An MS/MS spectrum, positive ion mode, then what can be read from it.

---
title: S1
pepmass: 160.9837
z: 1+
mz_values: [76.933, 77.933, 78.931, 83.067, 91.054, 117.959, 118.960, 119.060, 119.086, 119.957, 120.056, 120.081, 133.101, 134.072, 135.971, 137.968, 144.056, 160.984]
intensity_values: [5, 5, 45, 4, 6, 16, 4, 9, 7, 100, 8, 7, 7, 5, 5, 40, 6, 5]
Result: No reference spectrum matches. Formula: undetermined. Elutes at 516 s.

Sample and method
Mass spectrometer: Q Exactive
Study design: Untargeted metabolomics of cheese-associated microbial cultures, including bacterial and fungal isolates grown alone and in co-culture with E. coli strains. The design includes monocultures and pairwise co-cultures plus solvent, wash and standard runs.
Run type: blank
Method: C18 RP-UHPLC positive, Q Exactive
Project: cheese cultures - Jan 2018
Accession: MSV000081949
